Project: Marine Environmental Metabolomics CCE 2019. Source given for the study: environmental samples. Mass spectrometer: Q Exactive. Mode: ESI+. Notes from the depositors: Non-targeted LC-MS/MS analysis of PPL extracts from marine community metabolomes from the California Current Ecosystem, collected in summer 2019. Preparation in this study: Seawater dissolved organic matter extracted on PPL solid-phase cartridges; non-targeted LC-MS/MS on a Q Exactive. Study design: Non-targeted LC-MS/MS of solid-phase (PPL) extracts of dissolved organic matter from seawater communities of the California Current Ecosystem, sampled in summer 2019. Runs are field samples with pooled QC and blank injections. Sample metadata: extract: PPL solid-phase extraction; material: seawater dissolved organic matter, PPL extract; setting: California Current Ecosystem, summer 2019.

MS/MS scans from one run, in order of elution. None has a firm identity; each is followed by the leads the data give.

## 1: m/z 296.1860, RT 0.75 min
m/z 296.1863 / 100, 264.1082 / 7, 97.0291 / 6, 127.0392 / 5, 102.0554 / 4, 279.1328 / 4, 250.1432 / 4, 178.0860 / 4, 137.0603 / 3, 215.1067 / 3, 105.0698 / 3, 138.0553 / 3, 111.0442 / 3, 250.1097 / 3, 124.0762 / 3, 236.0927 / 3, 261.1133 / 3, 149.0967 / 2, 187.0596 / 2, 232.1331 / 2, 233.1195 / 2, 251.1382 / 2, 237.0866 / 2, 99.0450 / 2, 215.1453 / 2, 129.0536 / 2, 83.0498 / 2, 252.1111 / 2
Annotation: Ion formula probably C16H26NO4+.

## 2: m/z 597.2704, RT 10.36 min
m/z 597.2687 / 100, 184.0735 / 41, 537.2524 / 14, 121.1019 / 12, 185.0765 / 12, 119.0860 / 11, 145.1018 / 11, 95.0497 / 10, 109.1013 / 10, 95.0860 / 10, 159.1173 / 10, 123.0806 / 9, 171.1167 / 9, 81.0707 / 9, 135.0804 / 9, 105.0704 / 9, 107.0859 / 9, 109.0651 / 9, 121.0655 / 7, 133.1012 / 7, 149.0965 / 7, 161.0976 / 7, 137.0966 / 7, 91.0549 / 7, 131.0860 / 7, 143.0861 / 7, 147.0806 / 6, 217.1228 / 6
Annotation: Precursor loses C2H4O2 to 537.2524. Fragments with one fitting formula: 159.1173 C12H15+, 149.0965 C10H13O+, 145.1018 C11H13+, 143.0861 C11H11+, 137.0966 C9H13O+, 133.1012 C10H13+, 131.0860 C10H11+, 123.0806 C8H11O+, 121.1019 C9H13+, 121.0655 C8H9O+, 119.0860 C9H11+, 109.1013 C8H13+, 109.0651 C7H9O+, 107.0859 C8H11+, 105.0704 C8H9+, 95.0860 C7H11+, 95.0497 C6H7O+, 91.0549 C7H7+, 81.0707 C6H9+. Formula: undetermined. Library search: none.

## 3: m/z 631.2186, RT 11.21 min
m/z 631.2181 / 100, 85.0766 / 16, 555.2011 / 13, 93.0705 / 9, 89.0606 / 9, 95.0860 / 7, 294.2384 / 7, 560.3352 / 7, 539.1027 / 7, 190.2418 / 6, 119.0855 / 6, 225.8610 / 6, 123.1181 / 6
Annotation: Ion C36H31N4O7+, likely [M+H]+ of C36H30N4O7; structure open. Likely class: Tetrapyrroles and derivatives. A better scan would help confirm this. (p = 0.86).
Structure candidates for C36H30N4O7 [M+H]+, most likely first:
- C=CC1=C(C(=O)OC)c2cc3[nH]c(cc4nc(c5c6[nH]c(cc1n2)c(C)c6C(=O)C5C(=O)OC)C(C=CC(=O)O)=C4C)c(C)c3C=C (19%)
- C=CC1=C(C(=O)OC)c2cc3[nH]c(cc4nc(c5c6[nH]c(cc1n2)c(C)c6C(=O)C5C(=O)O)C(C=CC(=O)OC)=C4C)c(C)c3C=C (in silico) (7%)
- C=CC1=C(C)C2=CC3=NC(=C4C5=NC(=C(C)C5=C(O)C4C(=O)OC)C=c4[nH]c(c(CC(=O)O)c4C=C)=CC1=N2)C(C=CC(=O)O)=C3C (3%)
- other (71%)
Peaks:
- 631.2181 = precursor
- 123.1181 = C9H15+
- 119.0855 = C9H11+
- 95.0860 = C7H11+
- 93.0705 = C7H9+
- 85.0766 = C4H9N2+

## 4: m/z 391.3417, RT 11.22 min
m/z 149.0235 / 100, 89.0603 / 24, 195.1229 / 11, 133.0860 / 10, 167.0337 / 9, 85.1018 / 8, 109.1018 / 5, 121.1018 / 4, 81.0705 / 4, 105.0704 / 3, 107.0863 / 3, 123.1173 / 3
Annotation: Composition C22H47O5+; not identified further.

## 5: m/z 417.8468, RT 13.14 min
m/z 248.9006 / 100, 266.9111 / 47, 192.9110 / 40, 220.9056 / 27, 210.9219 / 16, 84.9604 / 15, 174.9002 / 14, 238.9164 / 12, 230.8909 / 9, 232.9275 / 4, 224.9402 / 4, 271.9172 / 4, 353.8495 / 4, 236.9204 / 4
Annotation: Likely inorganic or metal-containing ion. (p = 0.80)
